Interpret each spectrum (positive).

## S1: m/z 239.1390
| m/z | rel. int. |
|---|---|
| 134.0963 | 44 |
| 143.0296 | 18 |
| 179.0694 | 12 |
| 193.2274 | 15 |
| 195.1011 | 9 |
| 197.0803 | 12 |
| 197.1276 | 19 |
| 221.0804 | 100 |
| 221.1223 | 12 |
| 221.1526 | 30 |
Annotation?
Tentative composition C12H19N2O3+. A better scan would help confirm this. Much of the strong signal is not assigned to this ion. Observed at 6.2 min.

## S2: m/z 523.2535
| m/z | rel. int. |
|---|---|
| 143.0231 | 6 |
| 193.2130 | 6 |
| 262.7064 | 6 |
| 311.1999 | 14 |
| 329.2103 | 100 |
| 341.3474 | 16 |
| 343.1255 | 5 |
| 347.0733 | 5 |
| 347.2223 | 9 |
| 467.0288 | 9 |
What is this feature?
C27H39O10+; most likely C27H38O10 as [M+H]+. No structure assigned. Confidence 0.80. Observed at 6.2 min.
Structure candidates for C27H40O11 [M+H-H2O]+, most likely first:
  Tetrahydroaldosterone-3-glucuronide, CC12CCC(OC3OC(C(=O)O)C(O)C(O)C3O)CC1CCC1C2C2CC3(C(O)O2)C(C(=O)CO)CCC13: 14%
  other: 86%
Peaks:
  311.1999 = C21H27O2+
  329.2103 = C21H29O3+

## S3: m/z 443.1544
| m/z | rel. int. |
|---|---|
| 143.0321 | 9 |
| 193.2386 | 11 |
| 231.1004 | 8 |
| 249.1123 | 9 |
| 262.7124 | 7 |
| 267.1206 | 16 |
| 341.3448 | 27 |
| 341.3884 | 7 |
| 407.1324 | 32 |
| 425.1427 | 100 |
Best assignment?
Tentative composition C20H27O11+. Confidence 0.60. Observed at 6.3 min.
Peaks:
  231.1004 = C14H15O3+
  249.1123 = C14H17O4+
  407.1324 = C20H23O9+ (2 H2O lost)
  425.1427 = C20H25O10+ (H2O lost)

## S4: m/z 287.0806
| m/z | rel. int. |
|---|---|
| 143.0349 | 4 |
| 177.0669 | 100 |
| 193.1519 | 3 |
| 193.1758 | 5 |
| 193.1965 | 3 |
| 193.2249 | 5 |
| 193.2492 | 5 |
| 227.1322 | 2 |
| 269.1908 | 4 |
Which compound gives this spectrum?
Tentatively CCC1(COP(C)(=O)OC)COP(C)(=O)OC1 (C9H20O6P2, [M+H]+). A better scan would help confirm this. Confidence 0.63. Observed at 6.3 min.
Structure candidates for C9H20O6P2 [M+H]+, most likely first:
  CCC1(COP(C)(=O)OC)COP(C)(=O)OC1: 63%
  other: 37%
Peaks:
  177.0669 = C7H14O3P+

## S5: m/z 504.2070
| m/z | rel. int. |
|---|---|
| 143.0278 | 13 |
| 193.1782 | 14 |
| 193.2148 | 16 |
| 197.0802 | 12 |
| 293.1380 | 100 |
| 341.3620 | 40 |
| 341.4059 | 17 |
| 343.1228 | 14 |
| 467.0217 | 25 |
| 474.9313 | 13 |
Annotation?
Tentative composition C22H34NO12+. Much of the strong signal is not assigned to this ion. Observed at 6.4 min.

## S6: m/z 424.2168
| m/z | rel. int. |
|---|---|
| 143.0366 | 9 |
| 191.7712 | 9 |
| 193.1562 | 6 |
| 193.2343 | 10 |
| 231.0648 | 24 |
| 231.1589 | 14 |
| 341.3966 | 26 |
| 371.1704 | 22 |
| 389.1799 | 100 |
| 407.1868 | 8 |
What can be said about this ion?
C18H34NO10+; most likely C18H30O10 as [M+NH4]+. No structure assigned. A better scan would help confirm this. Confidence 0.89. Observed at 6.5 min.
Peaks:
  231.0648 = C13H11O4+
  231.1589 = C12H23O4+
  371.1704 = C18H27O8+ (2 H2O + NH3 lost)
  389.1799 = C18H29O9+ (H2O + NH3 lost)

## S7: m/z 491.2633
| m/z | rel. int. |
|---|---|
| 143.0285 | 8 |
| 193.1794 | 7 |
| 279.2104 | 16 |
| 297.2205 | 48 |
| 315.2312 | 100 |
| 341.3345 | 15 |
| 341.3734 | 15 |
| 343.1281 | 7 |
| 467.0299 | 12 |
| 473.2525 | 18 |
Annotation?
Tentative composition C27H39O8+. A better scan would help confirm this. Confidence 0.85. Observed at 6.5 min.
Peaks:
  279.2104 = C21H27+
  297.2205 = C21H29O+
  315.2312 = C21H31O2+
  473.2525 = C27H37O7+ (H2O lost)

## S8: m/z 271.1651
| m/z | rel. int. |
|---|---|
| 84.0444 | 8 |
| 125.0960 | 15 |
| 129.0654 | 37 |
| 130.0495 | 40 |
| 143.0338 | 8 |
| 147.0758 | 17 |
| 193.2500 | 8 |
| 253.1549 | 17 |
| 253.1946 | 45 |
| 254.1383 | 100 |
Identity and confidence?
Probably FA 8:1 amide of glutamine, C13H22N2O4, as [M+H]+. Confidence 0.71. Observed at 6.6 min.
Peaks:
  84.0444 = C4H6NO+
  125.0960 = C8H13O+
  129.0654 = C5H9N2O2+
  130.0495 = C5H8NO3+
  147.0758 = C5H11N2O3+
  253.1549 = C13H21N2O3+ (H2O lost)
  254.1383 = C13H20NO4+ (NH3 lost)

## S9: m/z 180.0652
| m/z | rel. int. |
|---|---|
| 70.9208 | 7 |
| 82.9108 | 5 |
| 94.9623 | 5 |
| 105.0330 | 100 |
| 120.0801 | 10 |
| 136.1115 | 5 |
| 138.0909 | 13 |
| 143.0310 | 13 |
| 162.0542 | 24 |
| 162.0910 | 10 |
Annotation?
C9H10NO3+; most likely C9H9NO3 as [M+H]+. No structure assigned. A better scan would help confirm this. Confidence 0.90. Observed at 6.7 min.
Structure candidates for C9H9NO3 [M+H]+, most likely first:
  Hippuric acid, O=C(O)CNC(=O)c1ccccc1: 29%
  other: 71%
Peaks:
  105.0330 = C7H5O+ (C2H5NO2 lost)
  162.0542 = C9H8NO2+ (H2O lost)

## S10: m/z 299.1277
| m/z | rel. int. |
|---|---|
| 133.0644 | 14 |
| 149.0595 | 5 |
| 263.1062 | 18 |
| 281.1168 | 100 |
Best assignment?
Tentatively Enterolactone, O=C1OCC(Cc2cccc(O)c2)C1Cc1cccc(O)c1 (C18H18O4, [M+H]+). Confidence 0.60. Observed at 6.8 min.
Structure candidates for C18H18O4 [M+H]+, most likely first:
  Enterolactone, O=C1OCC(Cc2cccc(O)c2)C1Cc1cccc(O)c1: 60%
  2-[4-(2-carboxyphenyl)butyl]benzoic acid, O=C(O)c1ccccc1CCCCc1ccccc1C(=O)O: 4%
  other: 36%
Peaks:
  133.0644 = C9H9O+
  149.0595 = C9H9O2+
  263.1062 = C18H15O2+ (2 H2O lost)
  281.1168 = C18H17O3+ (H2O lost)

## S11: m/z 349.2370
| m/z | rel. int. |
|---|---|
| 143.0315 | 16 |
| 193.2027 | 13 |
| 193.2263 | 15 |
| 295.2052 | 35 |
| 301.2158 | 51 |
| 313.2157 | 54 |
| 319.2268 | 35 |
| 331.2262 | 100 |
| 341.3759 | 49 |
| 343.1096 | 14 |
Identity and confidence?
C21H33O4+; most likely C21H32O4 as [M+H]+. No structure assigned. Confidence 0.87. Observed at 6.8 min.
Structure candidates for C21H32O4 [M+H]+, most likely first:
  Alfadolone, CC12CC(=O)C3C(CCC4CC(O)CCC43C)C1CCC2C(=O)CO: 25%
  CC(=O)C1(O)CCC2C3CCC4CC(O)CCC4(C)C3C(=O)CC21C: 24%
  3,17,20-trihydroxy-pregn-5-en-11-one, CC(O)C1(O)CCC2C3CC=C4CC(O)CCC4(C)C3C(=O)CC21C: 10%
  other: 41%
Peaks:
  295.2052 = C21H27O+ (3 H2O lost)
  301.2158 = C20H29O2+ (CH4O2 lost)
  313.2157 = C21H29O2+ (2 H2O lost)
  319.2268 = C20H31O3+ (CH2O lost)
  331.2262 = C21H31O3+ (H2O lost)

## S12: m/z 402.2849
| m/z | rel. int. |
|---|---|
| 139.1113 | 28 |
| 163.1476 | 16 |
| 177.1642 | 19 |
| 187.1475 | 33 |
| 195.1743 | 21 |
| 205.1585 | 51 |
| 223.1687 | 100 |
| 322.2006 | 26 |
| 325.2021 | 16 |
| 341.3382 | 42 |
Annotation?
Tentatively the lipid CAR 14:1;O2 (C21H39NO6, [M+H]+). Confidence 0.54. Observed at 6.9 min.
Peaks:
  139.1113 = C9H15O+
  163.1476 = C12H19+
  177.1642 = C13H21+
  187.1475 = C14H19+
  195.1743 = C13H23O+
  205.1585 = C14H21O+
  223.1687 = C14H23O2+
  322.2006 = C18H28NO4+ (C3H12O2 lost)

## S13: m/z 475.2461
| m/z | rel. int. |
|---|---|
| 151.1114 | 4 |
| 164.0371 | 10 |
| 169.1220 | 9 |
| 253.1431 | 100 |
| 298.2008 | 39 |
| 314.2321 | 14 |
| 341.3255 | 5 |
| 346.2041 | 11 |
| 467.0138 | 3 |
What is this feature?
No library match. Formula candidates: C22H39N2O7S+ 0.42. Mass differences fit C5H7NO3 to 346.2041. Observed at 7.0 min.

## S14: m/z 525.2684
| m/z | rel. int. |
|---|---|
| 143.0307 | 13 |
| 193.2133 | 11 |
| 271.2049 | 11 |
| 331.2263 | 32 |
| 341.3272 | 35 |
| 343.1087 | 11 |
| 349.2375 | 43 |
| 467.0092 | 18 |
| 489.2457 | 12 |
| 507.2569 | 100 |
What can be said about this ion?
Tentative composition C27H41O10+. Confidence 0.58. Observed at 7.0 min.
Structure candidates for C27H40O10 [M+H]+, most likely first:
  CC12CC(=O)C3C(CCC4CC(O)CCC43C)C1CCC2C(=O)COC1OC(C(=O)O)C(O)C(O)C1O: 38%
  CC1CC2C(C(=O)CC3(C)C(C(=O)COC4OC(C(=O)O)C(O)C(O)C4O)CCC23)C2CCC(O)CC12: 4%
  other: 58%
Peaks:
  271.2049 = C19H27O+
  331.2263 = C21H31O3+
  349.2375 = C21H33O4+
  489.2457 = C27H37O8+ (2 H2O lost)
  507.2569 = C27H39O9+ (H2O lost)

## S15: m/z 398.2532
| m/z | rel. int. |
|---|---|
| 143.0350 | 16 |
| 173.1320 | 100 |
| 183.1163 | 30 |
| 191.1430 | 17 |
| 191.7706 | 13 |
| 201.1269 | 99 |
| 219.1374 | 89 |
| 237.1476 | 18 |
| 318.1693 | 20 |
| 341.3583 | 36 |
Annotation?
Composition C21H36NO6+; not identified further. Confidence 0.98. Observed at 7.2 min.
Peaks:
  173.1320 = C13H17+
  183.1163 = C14H15+
  191.1430 = C13H19O+
  201.1269 = C14H17O+
  219.1374 = C14H19O2+
  237.1476 = C14H21O3+
  318.1693 = C18H24NO4+ (C3H12O2 lost)

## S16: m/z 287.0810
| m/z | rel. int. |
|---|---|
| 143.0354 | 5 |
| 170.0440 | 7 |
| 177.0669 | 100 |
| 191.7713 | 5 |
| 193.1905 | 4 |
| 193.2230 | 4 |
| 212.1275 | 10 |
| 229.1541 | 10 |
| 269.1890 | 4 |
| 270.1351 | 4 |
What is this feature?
C9H21O6P2+; most likely C9H20O6P2 as [M+H]+. No structure assigned. A better scan would help confirm this. Confidence 0.71. Observed at 7.3 min.
Structure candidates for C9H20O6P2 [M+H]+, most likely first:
  CCC1(COP(C)(=O)OC)COP(C)(=O)OC1: 27%
  other: 73%
Peaks:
  177.0669 = C7H14O3P+

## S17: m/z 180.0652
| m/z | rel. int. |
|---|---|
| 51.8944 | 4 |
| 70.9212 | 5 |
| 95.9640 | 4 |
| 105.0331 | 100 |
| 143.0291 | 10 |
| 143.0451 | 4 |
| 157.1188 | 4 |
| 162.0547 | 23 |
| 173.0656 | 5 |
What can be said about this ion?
C9H10NO3+; most likely C9H9NO3 as [M+H]+. No structure assigned. A better scan would help confirm this. Confidence 0.91. Observed at 7.6 min.
Structure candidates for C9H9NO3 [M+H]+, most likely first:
  Hippuric acid, O=C(O)CNC(=O)c1ccccc1: 43%
  O=C(O)CNC=C1C=CC=CC1=O: 3%
  other: 54%
Peaks:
  105.0331 = C7H5O+ (C2H5NO2 lost)
  162.0547 = C9H8NO2+ (H2O lost)

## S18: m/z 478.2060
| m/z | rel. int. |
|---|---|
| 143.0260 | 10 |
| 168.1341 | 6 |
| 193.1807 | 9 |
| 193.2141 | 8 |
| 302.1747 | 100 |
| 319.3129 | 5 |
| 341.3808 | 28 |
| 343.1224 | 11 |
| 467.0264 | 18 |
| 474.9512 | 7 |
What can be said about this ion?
Tentative composition C24H32NO9+. A better scan would help confirm this. Confidence 0.86. Observed at 7.8 min.
Peaks:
  302.1747 = C18H24NO3+

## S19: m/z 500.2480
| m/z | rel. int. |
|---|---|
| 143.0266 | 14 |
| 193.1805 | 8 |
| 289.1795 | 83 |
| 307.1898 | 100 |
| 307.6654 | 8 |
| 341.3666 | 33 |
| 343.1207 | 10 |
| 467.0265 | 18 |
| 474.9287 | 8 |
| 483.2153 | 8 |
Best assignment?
Tentative composition C24H38NO10+. A better scan would help confirm this. Confidence 0.78. Observed at 8.2 min.
Peaks:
  289.1795 = C18H25O3+
  307.1898 = C18H27O4+

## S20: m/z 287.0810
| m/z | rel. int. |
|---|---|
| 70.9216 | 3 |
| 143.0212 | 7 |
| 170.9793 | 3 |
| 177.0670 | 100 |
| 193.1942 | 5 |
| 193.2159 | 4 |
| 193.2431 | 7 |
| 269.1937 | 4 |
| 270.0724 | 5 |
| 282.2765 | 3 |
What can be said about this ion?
Tentative composition C9H21O6P2+. A better scan would help confirm this. Confidence 0.70. Observed at 8.3 min.
Structure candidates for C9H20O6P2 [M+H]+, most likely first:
  CCC1(COP(C)(=O)OC)COP(C)(=O)OC1: 25%
  other: 75%
Peaks:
  177.0670 = C7H14O3P+

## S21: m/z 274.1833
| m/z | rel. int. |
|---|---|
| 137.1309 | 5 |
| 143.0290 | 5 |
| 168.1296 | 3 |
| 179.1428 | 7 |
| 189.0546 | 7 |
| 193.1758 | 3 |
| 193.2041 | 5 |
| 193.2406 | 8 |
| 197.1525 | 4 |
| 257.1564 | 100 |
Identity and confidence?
Tentative composition C14H28NO2S+. Confidence 0.70. Observed at 8.4 min.
Peaks:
  179.1428 = C12H19O+ (C2H9NOS lost)
  257.1564 = C14H25O2S+ (NH3 lost)

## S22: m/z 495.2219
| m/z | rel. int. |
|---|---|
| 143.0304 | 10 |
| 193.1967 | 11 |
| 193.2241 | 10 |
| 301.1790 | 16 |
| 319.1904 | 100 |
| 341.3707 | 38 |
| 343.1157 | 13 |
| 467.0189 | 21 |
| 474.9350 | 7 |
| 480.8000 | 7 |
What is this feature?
Tentative composition C25H35O10+. Confidence 0.69. Observed at 8.4 min.
Peaks:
  301.1790 = C19H25O3+
  319.1904 = C19H27O4+

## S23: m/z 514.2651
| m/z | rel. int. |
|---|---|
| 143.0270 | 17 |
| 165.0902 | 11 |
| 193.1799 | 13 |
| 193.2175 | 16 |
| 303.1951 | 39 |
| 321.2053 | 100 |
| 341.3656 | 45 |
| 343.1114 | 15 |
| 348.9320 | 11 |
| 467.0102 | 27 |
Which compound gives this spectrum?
Tentative composition C25H40NO10+. Confidence 0.60. Observed at 8.4 min.
Peaks:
  165.0902 = C10H13O2+
  303.1951 = C19H27O3+
  321.2053 = C19H29O4+

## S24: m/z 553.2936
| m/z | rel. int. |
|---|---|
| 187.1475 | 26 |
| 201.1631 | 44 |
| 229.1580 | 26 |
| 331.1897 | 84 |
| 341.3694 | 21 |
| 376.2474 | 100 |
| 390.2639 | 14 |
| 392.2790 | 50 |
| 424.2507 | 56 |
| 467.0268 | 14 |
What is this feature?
Tentative composition C28H45N2O7S+. Confidence 0.58. Observed at 8.6 min.
Peaks:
  187.1475 = C14H19+
  201.1631 = C15H21+
  229.1580 = C16H21O+
  331.1897 = C20H27O4+
  376.2474 = C22H34NO4+
  390.2639 = C23H36NO4+
  392.2790 = C23H38NO4+
  424.2507 = C23H38NO4S+

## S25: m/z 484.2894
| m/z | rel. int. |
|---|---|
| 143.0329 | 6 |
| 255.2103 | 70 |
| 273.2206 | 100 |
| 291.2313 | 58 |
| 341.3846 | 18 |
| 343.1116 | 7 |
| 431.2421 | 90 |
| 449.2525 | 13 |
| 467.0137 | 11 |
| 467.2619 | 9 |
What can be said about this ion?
Tentatively Androsterone glucuronide, CC12CCC3C(CCC4CC(OC5OC(C(=O)O)C(O)C(O)C5O)CCC43C)C1CCC2=O or a related isomer (C25H38O8, [M+NH4]+). Confidence 0.55. Observed at 8.7 min.
Structure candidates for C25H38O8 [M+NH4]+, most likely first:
  Androsterone glucuronide, CC12CCC3C(CCC4CC(OC5OC(C(=O)O)C(O)C(O)C5O)CCC43C)C1CCC2=O: 55%
  5alpha-dihydrotestosterone 17-O-(beta-glucuronate), CC12CCC(=O)CC1CCC1C2CCC2(C)C(OC3OC(C(=O)O)C(O)C(O)C3O)CCC12: 13%
  CC12CCC3C(CCC4CC(OC(=O)C5OC(O)C(O)C(O)C5O)CCC43C)C1CCC2=O: 7%
  other: 25%
Peaks:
  255.2103 = C19H27+
  273.2206 = C19H29O+
  291.2313 = C19H31O2+
  431.2421 = C25H35O6+ (2 H2O + NH3 lost)
  449.2525 = C25H37O7+ (H2O + NH3 lost)
  467.2619 = C25H39O8+ (NH3 lost)

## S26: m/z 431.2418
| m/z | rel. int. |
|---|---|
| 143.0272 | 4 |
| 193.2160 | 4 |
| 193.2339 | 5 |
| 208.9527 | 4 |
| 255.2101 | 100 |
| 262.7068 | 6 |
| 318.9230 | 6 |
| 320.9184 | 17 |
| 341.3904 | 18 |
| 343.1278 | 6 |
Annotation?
Tentative composition C25H35O6+. Possibly formed in the source. Confidence 0.60. Observed at 8.7 min.
Peaks:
  255.2101 = C19H27+

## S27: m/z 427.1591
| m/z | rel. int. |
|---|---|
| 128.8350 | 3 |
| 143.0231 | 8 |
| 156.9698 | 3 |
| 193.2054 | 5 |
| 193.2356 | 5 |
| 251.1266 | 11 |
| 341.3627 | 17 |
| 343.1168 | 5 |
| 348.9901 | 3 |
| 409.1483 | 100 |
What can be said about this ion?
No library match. Formula candidates: C21H23N4O6+ 0.09. Mass differences fit H2O to 409.1483, C6H8O6 to 251.1266. Observed at 8.8 min.

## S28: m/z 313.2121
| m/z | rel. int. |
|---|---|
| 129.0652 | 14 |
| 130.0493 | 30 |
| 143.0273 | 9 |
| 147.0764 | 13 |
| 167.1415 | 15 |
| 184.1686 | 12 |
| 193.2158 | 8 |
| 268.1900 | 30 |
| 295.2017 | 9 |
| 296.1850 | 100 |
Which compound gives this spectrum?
C16H29N2O4+; most likely C16H28N2O4 as [M+H]+. No structure assigned. Likely class: Carboxylic acids and derivatives. Confidence 0.76. Observed at 8.8 min.
Peaks:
  129.0652 = C5H9N2O2+
  130.0493 = C5H8NO3+
  147.0764 = C5H11N2O3+
  184.1686 = C11H22NO+
  268.1900 = C15H26NO3+ (CH3NO lost)
  295.2017 = C16H27N2O3+ (H2O lost)
  296.1850 = C16H26NO4+ (NH3 lost)

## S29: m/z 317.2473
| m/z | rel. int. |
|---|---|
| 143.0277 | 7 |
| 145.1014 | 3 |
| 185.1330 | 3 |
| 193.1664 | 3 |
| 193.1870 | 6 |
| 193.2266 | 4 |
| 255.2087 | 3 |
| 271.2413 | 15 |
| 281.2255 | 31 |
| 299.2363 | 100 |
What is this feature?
C21H33O2+; most likely C21H32O2 as [M+H]+. No structure assigned. A better scan would help confirm this. Confidence 0.87. Observed at 8.9 min.
Structure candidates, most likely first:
  5beta-pregnan-3,20-dione, CC(=O)C1CCC2C3CCC4CC(=O)CCC4(C)C3CCC12C as [M+H]+: 29%
  pregnenolone, CC(=O)C1CCC2C3CC=C4CC(O)CCC4(C)C3CCC12C as [M+H]+: 20%
  11-Keto-pregnanediol, CC(O)C1CCC2C3CCC4CC(O)CCC4(C)C3C(=O)CC12C as [M+H-H2O]+: 4%
  other: 47%
Peaks:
  271.2413 = C20H31+ (CH2O2 lost)
  281.2255 = C21H29+ (2 H2O lost)
  299.2363 = C21H31O+ (H2O lost)

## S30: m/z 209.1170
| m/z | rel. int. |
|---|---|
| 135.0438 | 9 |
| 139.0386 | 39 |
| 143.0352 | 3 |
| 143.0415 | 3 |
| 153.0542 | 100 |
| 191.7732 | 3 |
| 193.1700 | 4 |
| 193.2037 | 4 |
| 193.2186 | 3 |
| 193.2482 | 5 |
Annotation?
C12H17O3+; most likely C12H16O3 as [M+H]+. No structure assigned. Confidence 0.73. Observed at 9.6 min.
Peaks:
  135.0438 = C8H7O2+ (C4H10O lost)
  139.0386 = C7H7O3+ (C5H10 lost)
  153.0542 = C8H9O3+ (C4H8 lost)

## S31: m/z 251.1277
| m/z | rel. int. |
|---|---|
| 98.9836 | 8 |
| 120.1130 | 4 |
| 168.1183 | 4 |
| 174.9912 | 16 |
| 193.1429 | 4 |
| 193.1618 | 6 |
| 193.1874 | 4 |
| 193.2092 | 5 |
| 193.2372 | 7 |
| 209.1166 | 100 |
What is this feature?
Tentative composition C14H19O4+. Confidence 0.82. Observed at 9.6 min.
Structure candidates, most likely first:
  CCCCCc1oc(CCC(=O)O)c(C(=O)O)c1C as [M+H-H2O]+: 12%
  Trichorin B, COc1ccc(C=C(C)C)c(OC(C)=O)c1OC as [M+H]+: 4%
  other: 84%
Peaks:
  209.1166 = C12H17O3+ (C2H2O lost)

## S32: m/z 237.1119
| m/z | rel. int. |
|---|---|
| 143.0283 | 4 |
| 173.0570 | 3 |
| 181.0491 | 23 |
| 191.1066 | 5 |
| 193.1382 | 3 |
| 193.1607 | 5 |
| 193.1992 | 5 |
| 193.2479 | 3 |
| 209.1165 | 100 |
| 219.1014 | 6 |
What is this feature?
Composition C13H17O4+; not identified further. A better scan would help confirm this. Confidence 0.95. Observed at 9.7 min.
Peaks:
  181.0491 = C9H9O4+ (C4H8 lost)
  191.1066 = C12H15O2+ (CH2O2 lost)
  209.1165 = C12H17O3+ (CO lost)
  219.1014 = C13H15O3+ (H2O lost)

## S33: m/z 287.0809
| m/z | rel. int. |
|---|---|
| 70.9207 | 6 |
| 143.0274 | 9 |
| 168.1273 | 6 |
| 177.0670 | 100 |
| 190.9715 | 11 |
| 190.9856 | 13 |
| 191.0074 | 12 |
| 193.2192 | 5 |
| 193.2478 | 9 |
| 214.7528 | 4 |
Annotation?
Tentative composition C9H21O6P2+. A better scan would help confirm this. Confidence 0.72. Observed at 9.9 min.
Structure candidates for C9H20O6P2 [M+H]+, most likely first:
  CCC1(COP(C)(=O)OC)COP(C)(=O)OC1: 29%
  other: 71%
Peaks:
  177.0670 = C7H14O3P+
  190.9856 = C2H9O6P2+ (C7H12 lost)

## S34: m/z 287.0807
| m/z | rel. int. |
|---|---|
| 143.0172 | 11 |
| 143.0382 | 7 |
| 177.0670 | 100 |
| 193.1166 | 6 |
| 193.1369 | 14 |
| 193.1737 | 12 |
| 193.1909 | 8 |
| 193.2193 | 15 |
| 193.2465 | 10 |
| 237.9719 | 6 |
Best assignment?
Tentative composition C9H21O6P2+. A better scan would help confirm this. Confidence 0.73. Observed at 10.7 min.
Structure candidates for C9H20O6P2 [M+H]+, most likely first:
  CCC1(COP(C)(=O)OC)COP(C)(=O)OC1: 29%
  other: 71%
Peaks:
  177.0670 = C7H14O3P+

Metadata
Species: Homo sapiens
MS platform: LTQ Orbitrap
Time: 240 min
Treatment: bilberry (Vaccinium myrtillus) supplement
Material: urine
Method: positive ionization, DDA, LTQ Orbitrap
Data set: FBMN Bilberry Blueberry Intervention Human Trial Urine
